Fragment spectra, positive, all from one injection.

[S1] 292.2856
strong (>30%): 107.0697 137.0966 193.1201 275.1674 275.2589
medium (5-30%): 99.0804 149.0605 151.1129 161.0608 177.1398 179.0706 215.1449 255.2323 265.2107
Mass differences fit NH3 to 275.2589. Low-mass fragments fit 107.0697 C4H11O3+. Observed at 6.0 min.

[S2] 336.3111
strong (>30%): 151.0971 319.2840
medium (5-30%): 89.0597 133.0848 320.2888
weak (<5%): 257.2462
Likely Triethylene Glycol Monododecyl Ether, CCCCCCCCCCCCOCCOCCOCCO or a close isomer (C18H38O4, [M+NH4]+). Class: Organooxygen compounds. (p = 0.81). Observed at 6.9 min.
Possible structures for C18H38O4 [M+NH4]+ (probability): Triethylene Glycol Monododecyl Ether, CCCCCCCCCCCCOCCOCCOCCO: 81%; not listed: 19%
Fragment ions: m/z 151.0971 C6H15O4+; m/z 319.2840 C18H39O4+ (loss of NH3)

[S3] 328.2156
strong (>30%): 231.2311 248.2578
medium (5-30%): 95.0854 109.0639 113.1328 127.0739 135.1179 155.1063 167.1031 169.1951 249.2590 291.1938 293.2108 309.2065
Tentative composition C14H34NO5S+. Another ion of the same compound would help confirm this. Observed at 5.7 min.

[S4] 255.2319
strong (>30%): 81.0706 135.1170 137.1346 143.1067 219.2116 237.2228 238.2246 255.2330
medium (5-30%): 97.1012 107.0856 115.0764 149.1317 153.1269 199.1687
Composition C16H31O2+; not identified further. Observed at 5.9 min.

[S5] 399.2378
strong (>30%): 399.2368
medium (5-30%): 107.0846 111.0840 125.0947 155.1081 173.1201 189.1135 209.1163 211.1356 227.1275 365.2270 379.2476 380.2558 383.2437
Ion C21H35O7+, likely [M+H]+ of C21H34O7; structure open. Observed at 4.9 min.

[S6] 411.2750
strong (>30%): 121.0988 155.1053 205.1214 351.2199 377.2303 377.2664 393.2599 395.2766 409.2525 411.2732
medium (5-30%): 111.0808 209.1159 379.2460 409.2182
Tentative composition C23H39O6+. A better scan would help confirm this. Observed at 5.1 min.

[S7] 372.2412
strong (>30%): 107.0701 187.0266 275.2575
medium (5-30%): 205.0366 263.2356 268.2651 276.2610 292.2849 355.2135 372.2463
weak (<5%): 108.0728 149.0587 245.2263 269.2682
[M+NH4]+ of C16H34O6S; a weak lead is 2-(2-dodecoxyethoxy)ethyl hydrogen sulfate, CCCCCCCCCCCCOCCOCCOS(=O)(=O)O or something close to it. Class: Organic sulfuric acids and derivatives. (p = 0.62). Observed at 5.9 min.
Possible structures for C16H34O6S [M+NH4]+ (probability): 2-(2-dodecoxyethoxy)ethyl hydrogen sulfate, CCCCCCCCCCCCOCCOCCOS(=O)(=O)O: 62%; not listed: 38%
Fragment ions: m/z 107.0701 C4H11O3+; m/z 187.0266 C4H11O6S+; m/z 275.2575 C16H35O3+ (loss of H3NO3S); m/z 355.2135 C16H35O6S+ (loss of NH3)

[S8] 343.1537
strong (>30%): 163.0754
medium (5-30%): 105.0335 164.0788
Tentatively Di(propylene glycol) dibenzoate, CC(COCC(C)OC(=O)c1ccccc1)OC(=O)c1ccccc1 (C20H22O5, [M+H]+). (p = 0.61). Observed at 6.1 min.
Possible structures for C20H22O5 [M+H]+ (probability): Di(propylene glycol) dibenzoate, CC(COCC(C)OC(=O)c1ccccc1)OC(=O)c1ccccc1: 61%; 2-(2-benzoyloxypropoxy)propyl benzoate, CC(COC(=O)c1ccccc1)OCC(C)OC(=O)c1ccccc1: 11%; 3-(3-benzoyloxypropoxy)propyl benzoate, O=C(OCCCOCCCOC(=O)c1ccccc1)c1ccccc1: 10%; 2-(1-benzoyloxypropan-2-yloxy)propyl benzoate, CC(COC(=O)c1ccccc1)OC(C)COC(=O)c1ccccc1: 9%; not listed: 9%
Fragment ions: m/z 105.0335 C7H5O+; m/z 163.0754 C10H11O2+

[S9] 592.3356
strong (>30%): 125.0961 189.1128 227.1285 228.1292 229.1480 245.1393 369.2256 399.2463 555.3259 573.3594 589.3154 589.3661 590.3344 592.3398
Tentative composition C28H50NO12+. A better scan would help confirm this. Observed at 5.2 min.

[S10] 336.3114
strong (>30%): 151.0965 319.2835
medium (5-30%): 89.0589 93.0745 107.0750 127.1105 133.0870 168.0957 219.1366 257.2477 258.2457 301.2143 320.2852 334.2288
Mass differences fit NH3 to 319.2835. Low-mass fragments fit 89.0589 C4H9O2+. Observed at 6.0 min.

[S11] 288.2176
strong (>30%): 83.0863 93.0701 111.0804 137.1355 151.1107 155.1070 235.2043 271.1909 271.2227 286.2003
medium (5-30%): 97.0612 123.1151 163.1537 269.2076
Tentative composition C15H30NO4+. Observed at 4.6 min.

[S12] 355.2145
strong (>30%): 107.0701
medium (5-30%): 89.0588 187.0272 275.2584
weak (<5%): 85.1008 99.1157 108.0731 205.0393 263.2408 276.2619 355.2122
Likely 2-(2-dodecoxyethoxy)ethyl hydrogen sulfate, CCCCCCCCCCCCOCCOCCOS(=O)(=O)O or a close isomer (C16H34O6S, [M+H]+). (p = 0.76). Observed at 5.9 min.
Possible structures for C16H34O6S [M+H]+ (probability): 2-(2-dodecoxyethoxy)ethyl hydrogen sulfate, CCCCCCCCCCCCOCCOCCOS(=O)(=O)O: 76%; not listed: 24%
Fragment ions: m/z 89.0588 C4H9O2+; m/z 107.0701 C4H11O3+; m/z 187.0272 C4H11O6S+; m/z 275.2584 C16H35O3+ (loss of SO3); m/z 355.2122 C16H35O6S+ precursor

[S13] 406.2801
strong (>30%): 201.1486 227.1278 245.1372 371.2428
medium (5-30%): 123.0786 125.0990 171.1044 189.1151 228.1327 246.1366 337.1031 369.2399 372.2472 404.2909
Tentative composition C20H40NO7+. Another ion of the same compound would help confirm this. (p = 0.80). Observed at 5.7 min.
Fragment ions: m/z 189.1151 C12H15NO+•; m/z 201.1486 C11H21O3+; m/z 245.1372 C12H21O5+; m/z 371.2428 C20H35O6+ (loss of H2O + NH3)

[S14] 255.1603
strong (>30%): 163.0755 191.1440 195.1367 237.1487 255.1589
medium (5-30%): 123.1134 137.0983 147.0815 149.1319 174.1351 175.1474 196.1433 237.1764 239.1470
Tentative composition C14H23O4+. A better scan would help confirm this. Observed at 4.7 min.

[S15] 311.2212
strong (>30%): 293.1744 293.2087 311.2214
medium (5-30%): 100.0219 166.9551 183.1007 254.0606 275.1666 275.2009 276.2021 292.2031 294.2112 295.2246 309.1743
Ion C18H31O4+, likely [M+H]+ of C18H30O4; structure open. Observed at 4.7 min.

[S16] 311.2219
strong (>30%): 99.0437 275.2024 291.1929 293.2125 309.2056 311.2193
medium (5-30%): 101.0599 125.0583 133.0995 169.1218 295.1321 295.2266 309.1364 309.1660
Ion C18H31O4+, likely [M+H]+ of C18H30O4; structure open. Observed at 4.8 min.

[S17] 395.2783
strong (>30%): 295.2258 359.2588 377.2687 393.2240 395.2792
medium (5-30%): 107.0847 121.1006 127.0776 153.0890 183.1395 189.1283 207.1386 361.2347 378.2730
Tentative composition C23H39O5+. Observed at 4.7 min.

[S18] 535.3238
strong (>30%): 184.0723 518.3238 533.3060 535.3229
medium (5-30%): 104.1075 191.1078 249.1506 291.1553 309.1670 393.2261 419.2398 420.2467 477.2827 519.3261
Low-mass fragments fit 104.1075 C5H14NO+. Observed at 4.9 min.

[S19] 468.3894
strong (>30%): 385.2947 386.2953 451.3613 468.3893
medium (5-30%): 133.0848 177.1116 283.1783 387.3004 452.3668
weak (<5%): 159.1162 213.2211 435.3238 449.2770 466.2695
Likely Hexaethylene glycol monododecyl ether, CCCCCCCCCCCCOCCOCCOCCOCCOCCOCCO or a close isomer (C24H50O7, [M+NH4]+). Observed at 6.3 min.

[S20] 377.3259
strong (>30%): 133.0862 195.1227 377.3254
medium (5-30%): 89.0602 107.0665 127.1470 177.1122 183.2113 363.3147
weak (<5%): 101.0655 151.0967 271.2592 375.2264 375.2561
[M+H]+ of C21H44O5; a weak lead is 2-[2-[2-(2-tridecoxyethoxy)ethoxy]ethoxy]ethanol, CCCCCCCCCCCCCOCCOCCOCCOCCO or something close to it. (p = 0.55). Observed at 7.1 min.
Possible structures for C21H44O5 [M+H]+ (probability): 2-[2-[2-(2-tridecoxyethoxy)ethoxy]ethoxy]ethanol, CCCCCCCCCCCCCOCCOCCOCCOCCO: 55%; 2-[2-[2-[2-(11-methyldodecoxy)ethoxy]ethoxy]ethoxy]ethanol, CC(C)CCCCCCCCCCOCCOCCOCCOCCO: 4%; not listed: 41%
Fragment ions: m/z 127.1470 C9H19+; m/z 151.0967 C6H15O4+; m/z 183.2113 C13H27+; m/z 195.1227 C8H19O5+; m/z 377.3254 C21H45O5+ precursor

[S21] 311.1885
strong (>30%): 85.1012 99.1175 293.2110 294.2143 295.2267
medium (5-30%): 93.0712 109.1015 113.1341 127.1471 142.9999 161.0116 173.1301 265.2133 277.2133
Low-mass fragments fit 127.1471 C9H19+, 109.1015 C8H13+, 99.1175 C7H15+, 85.1012 C6H13+. Observed at 5.8 min.

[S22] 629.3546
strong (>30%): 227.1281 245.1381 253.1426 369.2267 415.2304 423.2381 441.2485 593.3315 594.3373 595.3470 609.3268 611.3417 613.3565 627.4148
Mass differences fit H2O to 611.3417, 2 H2O to 593.3315. Ranked ion formulas (unconfirmed): C33H49N4O8+ 0.18. Observed at 5.8 min.

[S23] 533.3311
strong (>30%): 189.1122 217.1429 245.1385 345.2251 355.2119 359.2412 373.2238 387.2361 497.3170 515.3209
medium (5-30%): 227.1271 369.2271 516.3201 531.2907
Ion C27H49O10+, likely [M+H]+ of C27H48O10; structure open. (p = 0.80). Observed at 5.1 min.
Fragment ions: m/z 189.1122 C9H17O4+; m/z 217.1429 C11H21O4+; m/z 227.1271 C12H19O4+; m/z 245.1385 C12H21O5+; m/z 345.2251 C18H33O6+; m/z 355.2119 C19H31O6+; m/z 359.2412 C19H35O6+; m/z 369.2271 C20H33O6+; m/z 373.2238 C19H33O7+; m/z 387.2361 C20H35O7+; m/z 515.3209 C27H47O9+ (loss of H2O)

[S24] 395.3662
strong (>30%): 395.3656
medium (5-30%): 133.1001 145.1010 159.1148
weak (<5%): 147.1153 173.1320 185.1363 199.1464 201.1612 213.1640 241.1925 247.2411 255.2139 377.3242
Tentative composition C29H47+. Observed at 7.4 min.

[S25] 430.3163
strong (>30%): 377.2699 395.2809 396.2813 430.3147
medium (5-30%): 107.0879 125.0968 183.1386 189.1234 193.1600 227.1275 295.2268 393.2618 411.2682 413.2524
Tentative composition C23H44NO6+. A better scan would help confirm this. (p = 0.69). Observed at 4.9 min.
Fragment ions: m/z 125.0968 C8H13O+; m/z 183.1386 C11H19O2+; m/z 227.1275 C12H19O4+; m/z 295.2268 C18H31O3+; m/z 377.2699 C23H37O4+ (loss of 2 H2O + NH3); m/z 395.2809 C23H39O5+ (loss of H2O + NH3); m/z 430.3147 C23H44NO6+ precursor

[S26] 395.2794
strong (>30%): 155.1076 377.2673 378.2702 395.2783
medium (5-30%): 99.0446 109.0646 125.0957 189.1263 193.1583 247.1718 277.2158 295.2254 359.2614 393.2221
Tentative composition C23H39O5+. (p = 0.83). Observed at 4.7 min.
Fragment ions: m/z 99.0446 C5H7O2+; m/z 109.0646 C7H9O+; m/z 125.0957 C8H13O+; m/z 155.1076 C9H15O2+; m/z 189.1263 C13H17O+; m/z 193.1583 C13H21O+; m/z 277.2158 C18H29O2+; m/z 295.2254 C18H31O3+; m/z 377.2673 C23H37O4+ (loss of H2O); m/z 395.2783 C23H39O5+ precursor

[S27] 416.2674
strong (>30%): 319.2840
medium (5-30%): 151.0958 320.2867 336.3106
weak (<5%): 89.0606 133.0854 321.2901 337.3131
[M+NH4]+ of C18H38O7S; a weak lead is 2-[2-(2-dodecoxyethoxy)ethoxy]ethyl hydrogen sulfate, CCCCCCCCCCCCOCCOCCOCCOS(=O)(=O)O or something close to it. (p = 0.64). Observed at 6.0 min.
Possible structures for C18H38O7S [M+NH4]+ (probability): 2-[2-(2-dodecoxyethoxy)ethoxy]ethyl hydrogen sulfate, CCCCCCCCCCCCOCCOCCOCCOS(=O)(=O)O: 64%; not listed: 36%
Fragment ions: m/z 133.0854 C6H13O3+; m/z 151.0958 C6H15O4+; m/z 319.2840 C18H39O4+ (loss of H3NO3S)

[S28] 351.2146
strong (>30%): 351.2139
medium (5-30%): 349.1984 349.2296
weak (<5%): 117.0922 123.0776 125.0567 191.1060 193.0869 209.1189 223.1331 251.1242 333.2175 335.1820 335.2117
Tentative composition C20H31O5+. A better scan would help confirm this. Observed at 4.6 min.

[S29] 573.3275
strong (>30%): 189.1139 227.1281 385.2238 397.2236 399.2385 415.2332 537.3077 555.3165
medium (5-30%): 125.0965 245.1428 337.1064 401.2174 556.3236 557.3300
Mass differences fit H2O to 555.3165, 2 H2O to 537.3077. Low-mass fragments fit 125.0965 C8H13O+. Ranked ion formulas (unconfirmed): C30H45N4O7+ 0.16; C33H46N2NaO5+ 0.08. Observed at 5.6 min.

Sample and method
Study organism: Homo sapiens
MS platform: maXis
Preparation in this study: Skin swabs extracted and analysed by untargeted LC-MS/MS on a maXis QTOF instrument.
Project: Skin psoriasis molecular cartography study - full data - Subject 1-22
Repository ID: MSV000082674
